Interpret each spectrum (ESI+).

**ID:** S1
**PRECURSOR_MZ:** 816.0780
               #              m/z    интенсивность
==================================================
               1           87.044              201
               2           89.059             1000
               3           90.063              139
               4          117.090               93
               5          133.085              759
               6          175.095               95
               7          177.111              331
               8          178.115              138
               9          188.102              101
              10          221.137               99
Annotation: Unknown. Observed at 2.1 min. Energy setting: 35.

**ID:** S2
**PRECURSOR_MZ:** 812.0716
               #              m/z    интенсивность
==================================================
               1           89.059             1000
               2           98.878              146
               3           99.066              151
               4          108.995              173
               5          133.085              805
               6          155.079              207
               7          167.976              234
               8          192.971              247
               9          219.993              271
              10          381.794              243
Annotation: No confident match or formula. Observed at 2.1 min. Energy setting: 35.

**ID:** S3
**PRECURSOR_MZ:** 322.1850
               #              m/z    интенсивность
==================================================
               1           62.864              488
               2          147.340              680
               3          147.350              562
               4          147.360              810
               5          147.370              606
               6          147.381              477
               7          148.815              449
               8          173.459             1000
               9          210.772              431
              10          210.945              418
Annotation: Best ion formula, uncertain: C14H28NO7+. This ion alone may not settle the call. Some main peaks are unassigned, so the spectrum may be mixed. Observed at 2.1 min. Energy setting: 35.

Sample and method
Organism: Homo sapiens
Acquired on: Obitrap ID-X Tribrid
Study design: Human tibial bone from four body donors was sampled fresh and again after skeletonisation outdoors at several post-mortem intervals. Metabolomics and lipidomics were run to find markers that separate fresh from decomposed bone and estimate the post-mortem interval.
This injection: material: tibial bone; decomposition stage: Skeletonised; method: HILIC, positive ESI, metabolomics; time: 834 days post-mortem; clinical group: deceased body donor
Data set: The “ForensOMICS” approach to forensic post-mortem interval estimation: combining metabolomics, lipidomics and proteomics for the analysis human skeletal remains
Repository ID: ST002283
